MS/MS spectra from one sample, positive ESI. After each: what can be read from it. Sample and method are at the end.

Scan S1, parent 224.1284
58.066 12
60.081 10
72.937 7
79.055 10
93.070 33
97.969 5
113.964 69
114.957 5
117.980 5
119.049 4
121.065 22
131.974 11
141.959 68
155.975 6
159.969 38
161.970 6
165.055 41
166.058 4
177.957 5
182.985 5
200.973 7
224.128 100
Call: The ion is C12H18NO3+. This scan alone may not settle the call. Retention time: 5.9 min.

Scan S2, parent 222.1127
58.066 61 C3H8N+ (loss of C9H8O3)
60.081 6 C3H10N+ (loss of C9H6O3)
91.054 16 C7H7+ (loss of C5H9NO3)
93.070 7 C7H9+ (loss of C5H7NO3)
111.969 8
112.967 7
113.964 57
119.049 59 C8H7O+ (loss of C4H9NO2)
120.053 7
121.065 8 C8H9O+ (loss of C4H7NO2)
131.975 6
135.044 16 C8H7O2+ (loss of C4H9NO)
139.964 6
140.962 16
141.959 71
158.973 7
159.969 45
163.039 14 C9H7O3+ (loss of C3H9N)
165.055 14 C9H9O3+ (loss of C3H7N)
178.123 52 C11H16NO+ (loss of CO2)
179.126 8
222.113 100 C12H16NO3+ (precursor)
Call: Tentative composition C12H16NO3+. Confidence 0.85. Retention time: 5.3 min.

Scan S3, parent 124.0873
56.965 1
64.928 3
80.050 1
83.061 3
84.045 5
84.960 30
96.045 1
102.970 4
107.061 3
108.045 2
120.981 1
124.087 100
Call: Tentative composition C6H10N3+. May be an in-source fragment. Retention time: 5.2 min.

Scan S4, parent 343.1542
105.034 63 C7H5O+
106.037 4
163.076 100 C10H11O2+ (loss of C10H12O3)
164.079 11
Call: Tentatively Di(propylene glycol) dibenzoate, CC(COCC(C)OC(=O)c1ccccc1)OC(=O)c1ccccc1 (C20H22O5, [M+H]+). Class: Benzene and substituted derivatives. Confidence 0.61. Retention time: 5.5 min.
Possible structures for C20H22O5 [M+H]+ (probability): Di(propylene glycol) dibenzoate, CC(COCC(C)OC(=O)c1ccccc1)OC(=O)c1ccccc1 (61%); 2-(2-benzoyloxypropoxy)propyl benzoate, CC(COC(=O)c1ccccc1)OCC(C)OC(=O)c1ccccc1 (11%); 3-(3-benzoyloxypropoxy)propyl benzoate, O=C(OCCCOCCCOC(=O)c1ccccc1)c1ccccc1 (10%); 2-(1-benzoyloxypropan-2-yloxy)propyl benzoate, CC(COC(=O)c1ccccc1)OC(C)COC(=O)c1ccccc1 (9%); not listed (9%)

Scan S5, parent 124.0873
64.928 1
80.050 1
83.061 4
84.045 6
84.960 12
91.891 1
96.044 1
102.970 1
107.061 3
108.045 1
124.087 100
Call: Tentative composition C6H10N3+. This spectrum alone may not be enough to confirm it. Retention time: 5.8 min.

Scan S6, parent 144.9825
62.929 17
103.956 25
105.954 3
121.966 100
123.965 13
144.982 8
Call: Reads as inorganic or metal-containing ion. Confidence 0.80. Retention time: 5.3 min.

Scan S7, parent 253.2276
55.055 3 C4H7+ (loss of C11H22N2O)
57.070 3 C4H9+ (loss of C11H20N2O)
69.070 10 C5H9+ (loss of C10H20N2O)
69.907 2
80.073 2
81.070 5 C6H9+ (loss of C9H20N2O)
83.086 8 C6H11+ (loss of C9H18N2O)
87.044 8
91.891 2
95.086 6 C7H11+ (loss of C8H18N2O)
97.101 6 C7H13+ (loss of C8H16N2O)
105.070 3 C8H9+ (loss of C7H20N2O)
109.101 8 C8H13+ (loss of C7H16N2O)
133.102 3 C10H13+ (loss of C5H16N2O)
137.133 3 C10H17+ (loss of C5H12N2O)
146.997 3
147.036 3
169.134 16 C9H17N2O+ (loss of C6H12)
183.102 3
210.222 13 C14H28N+ (loss of HNCO)
212.237 8
253.228 100 C15H29N2O+ (precursor)
Call: Tentative composition C15H29N2O+. Confidence 0.62. Retention time: 5.3 min.

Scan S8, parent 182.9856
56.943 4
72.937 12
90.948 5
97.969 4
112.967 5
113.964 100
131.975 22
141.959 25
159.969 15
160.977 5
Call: Reads as inorganic or metal-containing ion. Confidence 0.80. Retention time: 5.3 min.

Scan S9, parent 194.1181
58.066 15 C3H8N+ (loss of C8H8O2)
71.886 2
73.029 3 C3H5O2+ (loss of C8H11N)
83.930 2
89.060 21
93.070 4 C7H9+ (loss of C4H7NO2)
95.086 3 C7H11+ (loss of C4H5NO2)
107.049 2 C7H7O+ (loss of C4H9NO)
107.086 3 C8H11+ (loss of C3H5NO2)
108.961 2
109.959 5
113.964 3
121.102 4 C9H13+ (loss of C2H3NO2)
130.017 9
133.086 4
135.044 45 C8H7O2+ (loss of C3H9N)
135.117 21 C10H15+ (loss of CHNO2)
136.048 6
137.060 2 C8H9O2+ (loss of C3H7N)
149.962 3
172.978 3
194.118 100 C11H16NO2+ (precursor)
Call: Tentative composition C11H16NO2+. Confidence 0.80. Retention time: 5.3 min.
Possible structures (probability): (3-carboxyphenyl)methyl-trimethylazanium, C[N+](C)(C)Cc1cccc(C(=O)O)c1 as [M]+ (30%); (4-carboxyphenyl)methyl-trimethylazanium, C[N+](C)(C)Cc1ccc(C(=O)O)cc1 as [M]+ (17%); 1,3-Benzodioxolylbutanamine, CCC(N)Cc1ccc2c(c1)OCO2 as [M+H]+ (7%); not listed (46%)

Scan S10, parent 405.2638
62.060 6
81.070 8 C6H9+
91.892 14
107.086 8 C8H11+
109.101 8 C8H13+
131.086 9 C10H11+
143.086 6 C11H11+
149.024 14 C8H5O3+
159.117 13 C12H15+
173.133 27 C13H17+
199.149 44 C15H19+
200.152 11
201.165 9 C15H21+
225.164 23 C17H21+ (loss of C7H16O5)
239.180 7 C18H23+ (loss of C6H14O5)
243.175 13 C17H23O+ (loss of C7H14O4)
249.164 8
267.174 9
285.185 13 C19H25O2+ (loss of C5H12O3)
365.136 100
366.139 12
405.262 8 C24H37O5+ (precursor)
Call: The ion is C24H37O5+. Class: Lactones. Confidence 1.00. Retention time: 5.6 min.

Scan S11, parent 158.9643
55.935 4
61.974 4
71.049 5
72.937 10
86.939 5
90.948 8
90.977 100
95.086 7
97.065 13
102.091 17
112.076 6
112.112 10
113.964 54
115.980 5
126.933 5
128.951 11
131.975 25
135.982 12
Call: Reads as inorganic or metal-containing ion. Confidence 0.80. Retention time: 5.4 min.

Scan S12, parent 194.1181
58.066 17 C3H8N+ (loss of C8H8O2)
60.045 3 C2H6NO+ (loss of C9H10O)
81.070 2 C6H9+ (loss of C5H7NO2)
87.044 3 C4H7O2+ (loss of C7H9N)
89.060 27
93.070 5 C7H9+ (loss of C4H7NO2)
107.049 4 C7H7O+ (loss of C4H9NO)
107.086 5 C8H11+ (loss of C3H5NO2)
109.959 3
113.964 3
126.972 3
130.017 4
133.086 6
135.044 55 C8H7O2+ (loss of C3H9N)
135.117 44 C10H15+ (loss of CHNO2)
136.048 7
136.121 3
149.060 4 C9H9O2+ (loss of C2H7N)
154.123 3
172.978 4
183.870 2
194.118 100 C11H16NO2+ (precursor)
Call: Tentative composition C11H16NO2+. Confidence 0.80. Retention time: 5.8 min.
Possible structures (probability): (3-carboxyphenyl)methyl-trimethylazanium, C[N+](C)(C)Cc1cccc(C(=O)O)c1 as [M]+ (30%); (4-carboxyphenyl)methyl-trimethylazanium, C[N+](C)(C)Cc1ccc(C(=O)O)cc1 as [M]+ (17%); 1,3-Benzodioxolylbutanamine, CCC(N)Cc1ccc2c(c1)OCO2 as [M+H]+ (7%); not listed (46%)

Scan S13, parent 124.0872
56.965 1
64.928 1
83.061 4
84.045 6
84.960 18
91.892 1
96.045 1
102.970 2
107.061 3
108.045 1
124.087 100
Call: Tentative composition C6H10N3+. This spectrum alone may not be enough to confirm it. Retention time: 5.6 min.

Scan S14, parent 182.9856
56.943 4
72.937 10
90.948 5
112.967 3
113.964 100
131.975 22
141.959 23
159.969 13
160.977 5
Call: Reads as inorganic or metal-containing ion. Confidence 0.80. Retention time: 5.5 min.

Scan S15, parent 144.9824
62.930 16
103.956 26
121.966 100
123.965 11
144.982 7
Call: Reads as inorganic or metal-containing ion. Confidence 0.80. Retention time: 5.5 min.

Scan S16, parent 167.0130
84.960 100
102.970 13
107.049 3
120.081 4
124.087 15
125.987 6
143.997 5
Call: Reads as calcium adduct ion (CaC5H7N2O2+). Confidence 0.89. Retention time: 5.8 min.

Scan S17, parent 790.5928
57.070 32 C4H9+
64.089 4
69.070 6 C5H9+
71.086 38 C5H11+
73.065 6 C4H9O+
85.101 21 C6H13+
87.044 11 C4H7O2+
89.060 100 C4H9O2+
117.091 5 C6H13O2+
127.130 6
131.138 5
133.086 57 C6H13O3+
134.090 7
177.113 10 C8H17O4+
226.794 5
484.749 6
528.082 5
543.578 5
742.838 5
Call: C39H84NO14+; most likely C39H80O14 as [M+NH4]+. No structure assigned. Class: Organooxygen compounds. Confidence 0.88. Retention time: 5.9 min.
Possible structures for C39H80O14 [M+NH4]+ (probability): CCCCCCCCCCCCCOCCOCCOCCOCCOCCOCCOCCOCCOCCOCCOCCOCCOCCO (26%); CC(C)CCCCCCCCCCOCCOCCOCCOCCOCCOCCOCCOCCOCCOCCOCCOCCOCCO (5%); not listed (69%)

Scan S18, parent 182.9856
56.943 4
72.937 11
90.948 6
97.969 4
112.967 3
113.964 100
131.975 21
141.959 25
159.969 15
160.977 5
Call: Reads as inorganic or metal-containing ion. Confidence 0.80. Retention time: 5.2 min.

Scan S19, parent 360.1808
105.034 35 C7H5O+
163.075 100 C10H11O2+ (loss of C10H15NO3)
164.079 12
Call: Tentatively Di(propylene glycol) dibenzoate, CC(COCC(C)OC(=O)c1ccccc1)OC(=O)c1ccccc1 (C20H22O5, [M+NH4]+). Class: Benzene and substituted derivatives. Confidence 0.63. Retention time: 5.5 min.
Possible structures for C20H22O5 [M+NH4]+ (probability): Di(propylene glycol) dibenzoate, CC(COCC(C)OC(=O)c1ccccc1)OC(=O)c1ccccc1 (63%); 2-(2-benzoyloxypropoxy)propyl benzoate, CC(COC(=O)c1ccccc1)OCC(C)OC(=O)c1ccccc1 (14%); 2-(1-benzoyloxypropan-2-yloxy)propyl benzoate, CC(COC(=O)c1ccccc1)OC(C)COC(=O)c1ccccc1 (6%); 3-(3-benzoyloxypropoxy)propyl benzoate, O=C(OCCCOCCCOC(=O)c1ccccc1)c1ccccc1 (4%); not listed (13%)

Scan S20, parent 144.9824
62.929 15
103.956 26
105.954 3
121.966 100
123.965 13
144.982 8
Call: Reads as inorganic or metal-containing ion. Confidence 0.80. Retention time: 5.7 min.

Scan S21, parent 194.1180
58.066 17 C3H8N+ (loss of C8H8O2)
60.045 2 C2H6NO+ (loss of C9H10O)
73.029 3 C3H5O2+ (loss of C8H11N)
83.930 2
89.060 25
93.070 4 C7H9+ (loss of C4H7NO2)
107.085 4 C8H11+ (loss of C3H5NO2)
109.959 4
112.006 3
121.101 2 C9H13+ (loss of C2H3NO2)
126.972 3
130.017 9
133.086 6
135.044 46 C8H7O2+ (loss of C3H9N)
135.117 27 C10H15+ (loss of CHNO2)
136.048 5
136.121 3
137.097 2 C9H13O+ (loss of C2H3NO)
149.060 4 C9H9O2+ (loss of C2H7N)
153.948 2
176.071 2
194.118 100 C11H16NO2+ (precursor)
Call: Tentative composition C11H16NO2+. Confidence 0.80. Retention time: 5.7 min.
Possible structures (probability): (3-carboxyphenyl)methyl-trimethylazanium, C[N+](C)(C)Cc1cccc(C(=O)O)c1 as [M]+ (30%); (4-carboxyphenyl)methyl-trimethylazanium, C[N+](C)(C)Cc1ccc(C(=O)O)cc1 as [M]+ (17%); 1,3-Benzodioxolylbutanamine, CCC(N)Cc1ccc2c(c1)OCO2 as [M+H]+ (7%); not listed (46%)

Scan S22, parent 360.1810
97.101 3
105.034 38 C7H5O+
106.037 5
109.101 4
163.075 100 C10H11O2+ (loss of C10H15NO3)
164.079 9
319.225 3
Call: Tentatively Di(propylene glycol) dibenzoate, CC(COCC(C)OC(=O)c1ccccc1)OC(=O)c1ccccc1 (C20H22O5, [M+NH4]+). Class: Benzene and substituted derivatives. Confidence 0.62. Retention time: 5.9 min.
Possible structures for C20H22O5 [M+NH4]+ (probability): Di(propylene glycol) dibenzoate, CC(COCC(C)OC(=O)c1ccccc1)OC(=O)c1ccccc1 (62%); 2-(2-benzoyloxypropoxy)propyl benzoate, CC(COC(=O)c1ccccc1)OCC(C)OC(=O)c1ccccc1 (14%); 2-(1-benzoyloxypropan-2-yloxy)propyl benzoate, CC(COC(=O)c1ccccc1)OC(C)COC(=O)c1ccccc1 (6%); 3-(3-benzoyloxypropoxy)propyl benzoate, O=C(OCCCOCCCOC(=O)c1ccccc1)c1ccccc1 (4%); not listed (14%)

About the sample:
Organism or sample type: Homo sapiens
Acquired on: Q Exactive
Study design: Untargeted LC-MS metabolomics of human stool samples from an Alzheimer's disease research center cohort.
Run details: material: stool
Project: U19 Stanford ADRC Samples
Keywords: metabolomics, stool samples
